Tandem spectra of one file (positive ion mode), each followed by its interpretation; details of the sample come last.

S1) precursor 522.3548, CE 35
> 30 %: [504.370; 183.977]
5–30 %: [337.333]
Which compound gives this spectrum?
The ion is C26H53NO7P+. This scan alone may not settle the call. Confidence 0.98. Eluted at 88.0 min.

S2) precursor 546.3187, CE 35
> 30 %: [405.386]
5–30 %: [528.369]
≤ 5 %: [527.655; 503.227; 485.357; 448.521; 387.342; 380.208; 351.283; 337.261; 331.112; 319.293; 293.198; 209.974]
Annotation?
Best ion formula, uncertain: C27H49NO8P+. This scan alone may not settle the call. Much of the strong signal is not assigned to this ion. Eluted at 87.8 min.

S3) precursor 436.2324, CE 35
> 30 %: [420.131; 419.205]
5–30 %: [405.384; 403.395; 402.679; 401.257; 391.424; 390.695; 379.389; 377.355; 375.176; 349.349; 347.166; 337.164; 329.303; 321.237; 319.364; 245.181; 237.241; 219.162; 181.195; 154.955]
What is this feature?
Best ion formula, uncertain: C23H34NO7+. Much of the strong signal is not assigned to this ion. Eluted at 88.4 min.

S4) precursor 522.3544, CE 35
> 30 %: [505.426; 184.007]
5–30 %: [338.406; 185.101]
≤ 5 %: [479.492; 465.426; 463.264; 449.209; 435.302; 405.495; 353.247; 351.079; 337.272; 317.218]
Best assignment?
Best ion formula, uncertain: C26H53NO7P+. This scan alone may not settle the call. Much of the strong signal is not assigned to this ion. Eluted at 87.7 min.

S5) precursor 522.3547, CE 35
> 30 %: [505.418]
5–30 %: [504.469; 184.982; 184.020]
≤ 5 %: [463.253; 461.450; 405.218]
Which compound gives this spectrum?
The ion is C26H53NO7P+. This scan alone may not settle the call. Much of the strong signal is not assigned to this ion. Eluted at 89.8 min.

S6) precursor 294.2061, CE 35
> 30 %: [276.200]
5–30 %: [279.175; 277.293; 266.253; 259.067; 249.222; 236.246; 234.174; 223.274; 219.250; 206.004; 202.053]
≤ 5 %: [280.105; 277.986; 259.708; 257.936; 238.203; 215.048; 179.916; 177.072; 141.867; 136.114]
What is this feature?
Best ion formula, uncertain: C17H28NO3+. Eluted at 87.9 min.

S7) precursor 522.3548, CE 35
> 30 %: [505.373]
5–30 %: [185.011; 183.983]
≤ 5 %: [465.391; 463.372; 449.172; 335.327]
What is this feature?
The ion is C26H53NO7P+. This scan alone may not settle the call. Much of the strong signal is not assigned to this ion. Eluted at 89.7 min.

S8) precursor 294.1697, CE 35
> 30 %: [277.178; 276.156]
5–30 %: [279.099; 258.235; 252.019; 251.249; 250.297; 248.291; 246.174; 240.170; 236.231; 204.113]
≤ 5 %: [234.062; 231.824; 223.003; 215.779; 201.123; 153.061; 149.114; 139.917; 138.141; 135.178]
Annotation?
Best ion formula, uncertain: C16H24NO4+. Eluted at 89.2 min.

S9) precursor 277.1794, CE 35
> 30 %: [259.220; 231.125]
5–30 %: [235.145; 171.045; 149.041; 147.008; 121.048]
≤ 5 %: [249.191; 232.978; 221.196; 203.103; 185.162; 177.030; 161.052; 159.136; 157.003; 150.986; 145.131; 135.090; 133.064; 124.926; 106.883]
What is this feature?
Best ion formula, uncertain: C17H25O3+. This ion alone may not settle the call. Much of the strong signal is not assigned to this ion. Eluted at 87.7 min.

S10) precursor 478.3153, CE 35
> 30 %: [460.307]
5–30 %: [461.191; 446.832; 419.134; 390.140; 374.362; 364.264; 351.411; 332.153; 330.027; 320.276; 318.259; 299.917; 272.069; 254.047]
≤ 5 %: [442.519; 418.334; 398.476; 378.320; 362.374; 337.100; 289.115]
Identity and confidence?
Best ion formula, uncertain: C27H44NO6+. Confidence 0.59. Eluted at 89.4 min.
Chance of each structure for C27H43NO6 [M+H]+: Pingbeimine C, CC1CCC2N(C1)CC1C(C(O)CC3(O)C1CC1C3C(O)C(=O)C3CC(O)CCC31C)C2(C)O, p=0.13; not listed, p=0.87
Assigned peaks: m/z 364.264 C25H34NO+; m/z 460.307 C27H42NO5+ (H2O lost)

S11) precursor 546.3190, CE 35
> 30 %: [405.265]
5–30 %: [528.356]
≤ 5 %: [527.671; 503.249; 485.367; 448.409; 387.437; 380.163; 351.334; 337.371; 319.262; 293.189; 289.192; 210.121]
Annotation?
Best ion formula, uncertain: C27H49NO8P+. Likely class: Glycerophospholipids. This scan alone may not settle the call. Confidence 0.73. Eluted at 87.8 min.
Assigned peaks: m/z 405.265 C24H37O5+

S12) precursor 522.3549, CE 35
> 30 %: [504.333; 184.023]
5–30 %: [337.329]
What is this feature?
Best ion formula, uncertain: C26H53NO7P+. Eluted at 87.9 min.

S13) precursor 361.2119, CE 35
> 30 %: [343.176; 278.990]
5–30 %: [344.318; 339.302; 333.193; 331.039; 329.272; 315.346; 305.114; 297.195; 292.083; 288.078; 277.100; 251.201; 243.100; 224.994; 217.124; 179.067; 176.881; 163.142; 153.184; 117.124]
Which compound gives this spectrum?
Best ion formula, uncertain: C20H29N2O4+. Eluted at 89.3 min.

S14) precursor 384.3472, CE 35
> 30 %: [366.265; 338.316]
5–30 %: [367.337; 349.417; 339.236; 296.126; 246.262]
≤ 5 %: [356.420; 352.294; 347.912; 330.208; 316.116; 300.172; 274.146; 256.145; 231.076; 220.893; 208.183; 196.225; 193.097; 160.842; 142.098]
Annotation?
Best ion formula, uncertain: C23H46NO3+. Confidence 0.85. Eluted at 89.4 min.

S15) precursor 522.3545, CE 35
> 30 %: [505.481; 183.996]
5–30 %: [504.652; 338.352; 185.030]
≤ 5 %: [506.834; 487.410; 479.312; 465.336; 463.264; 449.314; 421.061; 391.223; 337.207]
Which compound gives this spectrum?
Best ion formula, uncertain: C26H53NO7P+. This scan alone may not settle the call. Eluted at 87.7 min.

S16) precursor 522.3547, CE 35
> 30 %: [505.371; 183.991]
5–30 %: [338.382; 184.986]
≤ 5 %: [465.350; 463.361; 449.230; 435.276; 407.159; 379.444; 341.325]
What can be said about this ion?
Best ion formula, uncertain: C26H53NO7P+. This scan alone may not settle the call. Eluted at 87.8 min.

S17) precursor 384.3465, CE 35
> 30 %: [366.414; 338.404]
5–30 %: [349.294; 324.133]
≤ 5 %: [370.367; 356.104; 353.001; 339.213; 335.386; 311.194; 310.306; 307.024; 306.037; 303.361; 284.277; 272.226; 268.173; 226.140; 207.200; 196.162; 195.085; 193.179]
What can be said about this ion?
Best ion formula, uncertain: C23H46NO3+. Much of the strong signal is not assigned to this ion. Eluted at 88.6 min.

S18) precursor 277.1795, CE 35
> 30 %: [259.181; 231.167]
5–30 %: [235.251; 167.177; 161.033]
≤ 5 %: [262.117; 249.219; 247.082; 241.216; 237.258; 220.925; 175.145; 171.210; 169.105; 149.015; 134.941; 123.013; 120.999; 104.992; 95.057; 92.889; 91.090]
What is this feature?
Best ion formula, uncertain: C17H25O3+. This ion alone may not settle the call. Much of the strong signal is not assigned to this ion. Eluted at 87.7 min.

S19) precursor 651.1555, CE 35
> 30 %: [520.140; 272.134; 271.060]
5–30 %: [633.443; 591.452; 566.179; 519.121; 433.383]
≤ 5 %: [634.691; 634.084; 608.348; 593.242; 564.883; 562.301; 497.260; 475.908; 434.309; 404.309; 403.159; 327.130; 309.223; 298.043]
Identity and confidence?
Best ion formula, uncertain: C29H31O17+. Eluted at 88.1 min.

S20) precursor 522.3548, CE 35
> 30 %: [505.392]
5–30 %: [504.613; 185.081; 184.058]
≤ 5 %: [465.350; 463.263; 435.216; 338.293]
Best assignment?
The ion is C26H53NO7P+. This scan alone may not settle the call. Much of the strong signal is not assigned to this ion. Eluted at 89.7 min.

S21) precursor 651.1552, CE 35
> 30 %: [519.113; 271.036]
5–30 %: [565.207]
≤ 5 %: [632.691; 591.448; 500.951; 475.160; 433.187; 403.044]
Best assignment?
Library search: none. Tentative formulas, best first: C21H37N2O17P2+ 0.15. Precursor loses C5H8O4 to 519.113. Eluted at 88.8 min.

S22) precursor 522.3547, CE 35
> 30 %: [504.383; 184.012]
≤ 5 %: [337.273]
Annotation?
The ion is C26H53NO7P+. This scan alone may not settle the call. Much of the strong signal is not assigned to this ion. Eluted at 89.6 min.

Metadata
Listed for the study as a whole: Petroselinum crispum, blank sample
Instrument: LTQ-FT (Thermo Fisher Scientific)
Sample metadata: cultivar: Paramount; organism: Petroselinum crispum; tissue: shoot; treatment: greenhouse grown
Data set: LC-MS analysis of parsley
